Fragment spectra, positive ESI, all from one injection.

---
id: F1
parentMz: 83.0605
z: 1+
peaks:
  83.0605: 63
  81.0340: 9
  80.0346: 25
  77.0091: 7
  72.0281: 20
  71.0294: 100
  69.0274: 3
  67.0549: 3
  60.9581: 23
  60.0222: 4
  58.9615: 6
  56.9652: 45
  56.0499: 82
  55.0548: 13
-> The ion is C4H7N2+. A better scan would help confirm this. Some main peaks are unassigned, so the spectrum may be mixed. RT = 2.2 min

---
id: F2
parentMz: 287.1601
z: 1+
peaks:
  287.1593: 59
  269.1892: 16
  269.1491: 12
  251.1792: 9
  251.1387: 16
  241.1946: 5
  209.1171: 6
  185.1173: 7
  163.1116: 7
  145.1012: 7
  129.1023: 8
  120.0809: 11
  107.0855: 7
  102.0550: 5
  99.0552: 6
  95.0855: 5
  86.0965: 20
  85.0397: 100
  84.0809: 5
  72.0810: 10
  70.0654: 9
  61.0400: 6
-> Best ion formula, uncertain: C13H23N2O5+. RT = 2.2 min.
Peak formulas, by exact mass: m/z 70.0654 C4H8N+; m/z 72.0810 C4H10N+; m/z 84.0809 C5H10N+; m/z 85.0397 C3H5N2O+; m/z 86.0965 C5H12N+; m/z 95.0855 C7H11+ loss of C6H12N2O5; m/z 99.0552 C4H7N2O+ loss of C9H16O4; m/z 102.0550 C4H8NO2+ loss of C9H15NO3; m/z 107.0855 C8H11+ loss of C5H12N2O5; m/z 120.0809 C8H10N+ loss of C5H13NO5; m/z 129.1023 C6H13N2O+ loss of C7H10O4; m/z 145.1012 C11H13+ loss of C2H10N2O5; m/z 163.1116 C11H15O+ loss of C2H8N2O4; m/z 185.1173 C10H17O3+ loss of C3H6N2O2; m/z 209.1171 C12H17O3+ loss of CH6N2O2; m/z 251.1387 C13H19N2O3+ loss of 2 H2O; m/z 269.1491 C13H21N2O4+ loss of H2O; m/z 287.1593 C13H23N2O5+ precursor

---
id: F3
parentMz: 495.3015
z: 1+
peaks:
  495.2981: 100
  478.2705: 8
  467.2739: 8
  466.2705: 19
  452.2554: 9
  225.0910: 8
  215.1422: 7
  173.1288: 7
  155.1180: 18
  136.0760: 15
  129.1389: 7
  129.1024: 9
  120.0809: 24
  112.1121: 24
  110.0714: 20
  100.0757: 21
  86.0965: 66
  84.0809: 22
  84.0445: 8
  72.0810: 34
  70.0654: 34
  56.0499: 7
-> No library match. No confident formula. Small ions: 129.1389 C7H17N2+, 120.0809 C8H10N+, 112.1121 C7H14N+, 86.0965 C5H12N+, 84.0809 C5H10N+, 84.0445 C4H6NO+, 72.0810 C4H10N+, 70.0654 C4H8N+, 56.0499 C3H6N+. Commonly read as 120.0809 (phenylalanine immonium), 86.0965 (leucine or isoleucine immonium), 84.0809 (lysine or pipecolate immonium), though other structures fit. RT = 2.3 min

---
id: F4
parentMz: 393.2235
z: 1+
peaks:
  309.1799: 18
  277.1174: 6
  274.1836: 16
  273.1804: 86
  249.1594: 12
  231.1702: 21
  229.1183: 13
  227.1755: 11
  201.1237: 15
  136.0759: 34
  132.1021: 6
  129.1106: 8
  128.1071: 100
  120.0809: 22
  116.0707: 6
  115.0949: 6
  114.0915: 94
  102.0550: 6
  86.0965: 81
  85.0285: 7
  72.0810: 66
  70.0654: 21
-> Likely formula C17H32N2O8 ([M+H]+, ion C17H33N2O8+). Class: Carboxylic acids and derivatives. RT = 2.3 min.
Peak formulas, by exact mass: m/z 70.0654 C4H8N+; m/z 72.0810 C4H10N+; m/z 85.0285 C4H5O2+; m/z 86.0965 C5H12N+; m/z 102.0550 C4H8NO2+; m/z 114.0915 C6H12NO+; m/z 116.0707 C5H10NO2+; m/z 120.0809 C8H10N+; m/z 128.1071 C7H14NO+; m/z 132.1021 C6H14NO2+; m/z 136.0759 C8H10NO+; m/z 201.1237 C9H17N2O3+ loss of C8H16O5; m/z 227.1755 C12H23N2O2+ loss of C5H10O6; m/z 229.1183 C10H17N2O4+ loss of C7H16O4; m/z 231.1702 C11H23N2O3+ loss of C6H10O5; m/z 249.1594 C14H21N2O2+ loss of C3H12O6; m/z 273.1804 C13H25N2O4+ loss of C4H8O4; m/z 277.1174 C14H17N2O4+ loss of C3H16O4; m/z 309.1799 C16H25N2O4+ loss of CH8O4

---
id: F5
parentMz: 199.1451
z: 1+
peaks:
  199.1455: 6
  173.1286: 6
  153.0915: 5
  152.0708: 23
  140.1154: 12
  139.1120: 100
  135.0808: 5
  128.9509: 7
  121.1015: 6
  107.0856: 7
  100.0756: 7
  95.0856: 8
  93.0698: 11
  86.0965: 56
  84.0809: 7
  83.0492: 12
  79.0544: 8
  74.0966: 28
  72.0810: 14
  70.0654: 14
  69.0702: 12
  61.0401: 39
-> Best ion formula, uncertain: C10H19N2O2+. The call may need more than this one scan. RT = 2.3 min.
Peak formulas, by exact mass: m/z 69.0702 C5H9+ loss of C5H10N2O2; m/z 70.0654 C4H8N+ loss of C6H11NO2; m/z 72.0810 C4H10N+ loss of C6H9NO2; m/z 74.0966 C4H12N+ loss of C6H7NO2; m/z 79.0544 C6H7+ loss of C4H12N2O2; m/z 83.0492 C5H7O+ loss of C5H12N2O; m/z 84.0809 C5H10N+ loss of C5H9NO2; m/z 86.0965 C5H12N+ loss of C5H7NO2; m/z 93.0698 C7H9+ loss of C3H10N2O2; m/z 95.0856 C7H11+ loss of C3H8N2O2; m/z 100.0756 C5H10NO+ loss of C5H9NO; m/z 107.0856 C8H11+ loss of C2H8N2O2; m/z 121.1015 C9H13+ loss of CH6N2O2; m/z 135.0808 C9H11O+ loss of CH8N2O; m/z 139.1120 C9H15O+ loss of CH4N2O; m/z 153.0915 C9H13O2+ loss of CH6N2; m/z 173.1286 C8H17N2O2+ loss of C2H2; m/z 199.1455 C10H19N2O2+ precursor
Candidates for C10H18N2O2 [M+H]+, with the chance of each: N-carbamoyl-2-ethylideneheptanamide, CC=C(CCCCC)C(=O)NC(N)=O, p=0.06; 2-amino-5-hexyl-5-methyl-1,3-oxazol-4-one, CCCCCCC1(C)OC(N)=NC1=O, p=0.06; none of these, p=0.88

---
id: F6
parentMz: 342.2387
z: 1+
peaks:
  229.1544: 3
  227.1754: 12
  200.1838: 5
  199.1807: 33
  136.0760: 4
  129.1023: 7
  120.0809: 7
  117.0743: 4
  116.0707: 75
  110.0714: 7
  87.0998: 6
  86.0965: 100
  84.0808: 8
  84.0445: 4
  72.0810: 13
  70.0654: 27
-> Tentatively Ile-Ile-Pro, CCC(C)C(N)C(=O)NC(C(=O)N1CCCC1C(=O)O)C(C)CC or a related isomer (C17H31N3O4, [M+H]+). Class: Carboxylic acids and derivatives. RT = 2.2 min.
Peak formulas, by exact mass: m/z 70.0654 C4H8N+; m/z 72.0810 C4H10N+; m/z 84.0445 C4H6NO+; m/z 84.0808 C5H10N+; m/z 86.0965 C5H12N+; m/z 110.0714 C5H8N3+; m/z 116.0707 C5H10NO2+; m/z 120.0809 C8H10N+; m/z 129.1023 C6H13N2O+; m/z 136.0760 C8H10NO+; m/z 199.1807 C11H23N2O+ loss of C6H9NO3; m/z 227.1754 C12H23N2O2+ loss of C5H9NO2
Candidates for C17H31N3O4 [M+H]+, with the chance of each: Ile-Ile-Pro, CCC(C)C(N)C(=O)NC(C(=O)N1CCCC1C(=O)O)C(C)CC, p=0.25; Ile-Leu-Pro, CCC(C)C(N)C(=O)NC(CC(C)C)C(=O)N1CCCC1C(=O)O, p=0.08; Leu-Ile-Pro, CCC(C)C(NC(=O)C(N)CC(C)C)C(=O)N1CCCC1C(=O)O, p=0.05; Leu-Leu-Pro, CC(C)CC(N)C(=O)NC(CC(C)C)C(=O)N1CCCC1C(=O)O, p=0.05; none of these, p=0.57

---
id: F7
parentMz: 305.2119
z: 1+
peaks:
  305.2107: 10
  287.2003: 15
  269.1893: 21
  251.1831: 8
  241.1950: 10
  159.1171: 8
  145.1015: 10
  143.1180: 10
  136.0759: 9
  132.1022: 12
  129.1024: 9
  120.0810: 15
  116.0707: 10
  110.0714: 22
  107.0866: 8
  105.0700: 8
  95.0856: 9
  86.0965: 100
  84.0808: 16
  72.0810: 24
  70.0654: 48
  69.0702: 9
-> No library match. No confident formula. Neutral losses: H2O to 287.2003, CH2O2 + H2O to 241.1950. Small ions: 159.1171 C12H15+, 145.1015 C11H13+, 107.0866 C8H11+, 105.0700 C8H9+, 95.0856 C7H11+, 86.0965 C5H12N+, 84.0808 C5H10N+, 72.0810 C4H10N+, 70.0654 C4H8N+, 69.0702 C5H9+. Commonly read as 86.0965 (leucine or isoleucine immonium), 84.0808 (lysine or pipecolate immonium), 70.0654 (proline immonium), though other structures fit. RT = 2.3 min

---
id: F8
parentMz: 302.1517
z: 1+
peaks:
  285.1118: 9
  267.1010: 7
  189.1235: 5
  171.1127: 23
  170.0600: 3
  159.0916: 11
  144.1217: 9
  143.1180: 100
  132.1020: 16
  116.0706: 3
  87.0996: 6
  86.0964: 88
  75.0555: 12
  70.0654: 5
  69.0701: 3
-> Tentatively trp-pro, NC(Cc1c[nH]c2ccccc12)C(=O)N1CCCC1C(=O)O or a related isomer (C16H19N3O3, [M+H]+). RT = 2.3 min.
Peak formulas, by exact mass: m/z 70.0654 C4H8N+; m/z 75.0555 C2H7N2O+; m/z 86.0964 C5H12N+; m/z 132.1020 C6H14NO2+ loss of C10H6N2O; m/z 143.1180 C7H15N2O+ loss of C9H5NO2; m/z 159.0916 C10H11N2+ loss of C6H9NO3; m/z 171.1127 C8H15N2O2+ loss of C8H5NO
Candidates for C16H19N3O3 [M+H]+, with the chance of each: trp-pro, NC(Cc1c[nH]c2ccccc12)C(=O)N1CCCC1C(=O)O, p=0.53; none of these, p=0.47

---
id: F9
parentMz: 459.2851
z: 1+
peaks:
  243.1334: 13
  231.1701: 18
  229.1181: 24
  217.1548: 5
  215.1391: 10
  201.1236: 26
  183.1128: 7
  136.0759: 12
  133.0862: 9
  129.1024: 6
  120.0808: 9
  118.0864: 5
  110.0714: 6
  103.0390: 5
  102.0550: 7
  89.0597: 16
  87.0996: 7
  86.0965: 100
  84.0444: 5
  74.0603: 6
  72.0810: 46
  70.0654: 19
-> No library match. Formula candidates: C26H39N2O5+ (93% of fragment height). Small ions: 120.0808 C8H10N+, 118.0864 C5H12NO2+, 103.0390 C4H7O3+, 102.0550 C4H8NO2+, 89.0597 C4H9O2+, 86.0965 C5H12N+, 84.0444 C4H6NO+, 74.0603 C3H8NO+, 72.0810 C4H10N+, 70.0654 C4H8N+. Commonly read as 89.0597 (polyethylene glycol unit), 86.0965 (leucine or isoleucine immonium), 70.0654 (proline immonium), though other structures fit. RT = 2.3 min

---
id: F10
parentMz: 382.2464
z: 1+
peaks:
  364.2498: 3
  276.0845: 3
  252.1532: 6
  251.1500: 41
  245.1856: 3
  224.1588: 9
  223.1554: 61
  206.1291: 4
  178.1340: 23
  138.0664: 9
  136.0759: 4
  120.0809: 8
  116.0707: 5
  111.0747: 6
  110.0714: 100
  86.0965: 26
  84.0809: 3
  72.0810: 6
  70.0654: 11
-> Tentatively CCC(C)C(NC(=O)C(NC(=O)C(N)Cc1cnc[nH]1)C(C)CC)C(=O)O or a related isomer (C18H31N5O4, [M+H]+). Class: Polypeptides. RT = 2.2 min.
Peak formulas, by exact mass: m/z 70.0654 C4H8N+; m/z 72.0810 C4H10N+; m/z 86.0965 C5H12N+; m/z 110.0714 C5H8N3+; m/z 116.0707 C5H10NO2+; m/z 120.0809 C8H10N+; m/z 138.0664 C6H8N3O+; m/z 178.1340 C10H16N3+; m/z 206.1291 C11H16N3O+ loss of C7H16N2O3; m/z 223.1554 C11H19N4O+ loss of C7H13NO3; m/z 251.1500 C12H19N4O2+ loss of C6H13NO2
Candidates for C18H31N5O4 [M+H]+, with the chance of each: CC(C)CC(NC(=O)C(CC(C)C)NC(=O)C(N)Cc1cnc[nH]1)C(=O)O, p=0.16; CCC(C)C(NC(=O)C(CC(C)C)NC(=O)C(N)Cc1cnc[nH]1)C(=O)O, p=0.08; CCC(C)C(NC(=O)C(NC(=O)C(N)Cc1cnc[nH]1)C(C)CC)C(=O)O, p=0.08; CCC(C)C(NC(=O)C(N)Cc1cnc[nH]1)C(=O)NC(CC(C)C)C(=O)O, p=0.06; none of these, p=0.62

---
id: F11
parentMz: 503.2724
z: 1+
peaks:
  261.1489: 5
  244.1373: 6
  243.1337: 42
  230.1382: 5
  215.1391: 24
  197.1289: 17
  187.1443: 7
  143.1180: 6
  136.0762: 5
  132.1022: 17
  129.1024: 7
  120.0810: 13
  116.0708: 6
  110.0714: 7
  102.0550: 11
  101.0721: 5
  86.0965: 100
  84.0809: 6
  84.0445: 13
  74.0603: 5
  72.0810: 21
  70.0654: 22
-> Likely formula C22H38N4O9 ([M+H]+, ion C22H39N4O9+). RT = 2.2 min.
Peak formulas, by exact mass: m/z 70.0654 C4H8N+; m/z 72.0810 C4H10N+; m/z 74.0603 C3H8NO+; m/z 84.0445 C4H6NO+; m/z 84.0809 C5H10N+; m/z 86.0965 C5H12N+; m/z 102.0550 C4H8NO2+; m/z 110.0714 C5H8N3+; m/z 116.0708 C5H10NO2+; m/z 120.0810 C8H10N+; m/z 129.1024 C6H13N2O+; m/z 132.1022 C6H14NO2+; m/z 136.0762 C8H10NO+; m/z 143.1180 C7H15N2O+; m/z 187.1443 C9H19N2O2+; m/z 197.1289 C10H17N2O2+; m/z 215.1391 C10H19N2O3+; m/z 230.1382 C11H20NO4+; m/z 243.1337 C11H19N2O4+; m/z 261.1489 C16H21O3+
Candidates for C22H38N4O9 [M+H]+, with the chance of each: CC(C)CC(N)C(=O)NC(CCC(=O)O)C(=O)NC(CCC(=O)O)C(=O)NC(CC(C)C)C(=O)O, p=0.13; none of these, p=0.87

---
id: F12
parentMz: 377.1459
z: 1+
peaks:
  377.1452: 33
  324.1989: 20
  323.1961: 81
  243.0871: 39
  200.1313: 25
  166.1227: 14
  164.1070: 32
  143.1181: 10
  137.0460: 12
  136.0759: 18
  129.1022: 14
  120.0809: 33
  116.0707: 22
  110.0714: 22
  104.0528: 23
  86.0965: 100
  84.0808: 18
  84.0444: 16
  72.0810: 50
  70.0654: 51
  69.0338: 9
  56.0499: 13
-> [M+H]+ of C17H20N4O6, probably Riboflavin, Cc1cc2nc3c(=O)[nH]c(=O)nc-3n(CC(O)C(O)C(O)CO)c2cc1C. Class: Pteridines and derivatives. RT = 2.2 min.
Peak formulas, by exact mass: m/z 56.0499 C3H6N+; m/z 69.0338 C4H5O+; m/z 70.0654 C4H8N+; m/z 72.0810 C4H10N+; m/z 84.0444 C4H6NO+; m/z 84.0808 C5H10N+; m/z 86.0965 C5H12N+; m/z 110.0714 C5H8N3+; m/z 116.0707 C5H10NO2+; m/z 120.0809 C8H10N+; m/z 129.1022 C6H13N2O+; m/z 136.0759 C8H10NO+; m/z 137.0460 C5H5N4O+; m/z 143.1181 C7H15N2O+; m/z 164.1070 C10H14NO+; m/z 166.1227 C10H16NO+; m/z 200.1313 C13H16N2+•; m/z 377.1452 C17H21N4O6+ precursor
Candidates for C17H20N4O6 [M+H]+, with the chance of each: Riboflavin, Cc1cc2nc3c(=O)[nH]c(=O)nc-3n(CC(O)C(O)C(O)CO)c2cc1C, p=0.78; Cc1cc2nc3[nH]c(=O)n(CC(O)C(O)C(O)CO)c(=O)c3nc2cc1C, p=0.04; none of these, p=0.18

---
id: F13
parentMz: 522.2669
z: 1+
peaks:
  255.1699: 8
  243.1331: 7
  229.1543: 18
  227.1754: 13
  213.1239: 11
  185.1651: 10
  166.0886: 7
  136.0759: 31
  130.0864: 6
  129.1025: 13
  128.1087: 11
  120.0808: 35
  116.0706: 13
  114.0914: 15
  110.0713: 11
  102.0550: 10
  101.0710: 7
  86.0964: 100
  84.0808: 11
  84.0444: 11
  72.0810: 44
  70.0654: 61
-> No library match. No confident formula. Small ions: 120.0808 C8H10N+, 116.0706 C5H10NO2+, 102.0550 C4H8NO2+, 101.0710 C4H9N2O+, 86.0964 C5H12N+, 84.0808 C5H10N+, 84.0444 C4H6NO+, 72.0810 C4H10N+, 70.0654 C4H8N+. Commonly read as 120.0808 (phenylalanine immonium), 86.0964 (leucine or isoleucine immonium), 70.0654 (proline immonium), though other structures fit. RT = 2.2 min

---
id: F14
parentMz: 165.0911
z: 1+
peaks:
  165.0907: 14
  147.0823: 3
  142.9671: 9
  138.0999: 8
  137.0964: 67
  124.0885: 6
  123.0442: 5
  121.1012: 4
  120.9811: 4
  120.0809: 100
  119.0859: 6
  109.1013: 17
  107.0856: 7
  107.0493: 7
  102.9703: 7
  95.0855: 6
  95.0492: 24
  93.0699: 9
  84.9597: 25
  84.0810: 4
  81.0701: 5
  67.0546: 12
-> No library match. No confident formula. Neutral losses: CO to 137.0964. Small ions: 120.0809 C8H10N+, 119.0859 C9H11+, 109.1013 C8H13+, 107.0856 C8H11+, 95.0855 C7H11+, 93.0699 C7H9+, 81.0701 C6H9+, 67.0546 C5H7+. Commonly read as 120.0809 (phenylalanine immonium), though other structures fit. RT = 2.2 min

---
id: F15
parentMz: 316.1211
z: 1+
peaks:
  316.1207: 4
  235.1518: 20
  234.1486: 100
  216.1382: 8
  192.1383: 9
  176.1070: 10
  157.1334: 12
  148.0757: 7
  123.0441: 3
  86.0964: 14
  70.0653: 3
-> Best ion formula, uncertain: C14H22NO5S+. RT = 2.2 min.
Peak formulas, by exact mass: m/z 86.0964 C5H12N+; m/z 148.0757 C9H10NO+ loss of C5H12O4S; m/z 176.1070 C11H14NO+ loss of C3H8O4S; m/z 192.1383 C12H18NO+ loss of C2H4O4S; m/z 216.1382 C14H18NO+ loss of H4O4S; m/z 234.1486 C14H20NO2+ loss of H2O3S; m/z 316.1207 C14H22NO5S+ precursor

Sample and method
Organism: Mus musculus
Mass spectrometer: Q-Exactive
Preparation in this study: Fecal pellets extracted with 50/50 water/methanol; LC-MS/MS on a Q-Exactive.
Run details: treatment: intermittent hypoxia (IHH); material: feces; latitude and longitude as deposited: 32.84 N, 117.26 W; dose: 8 weeks; medium: high-fat diet; extract: 50/50 water/methanol; setting: In chamber; time: collection 10; cage: 2; genotype: LDLR knockout
Title: Mouse Fecal Metabolites
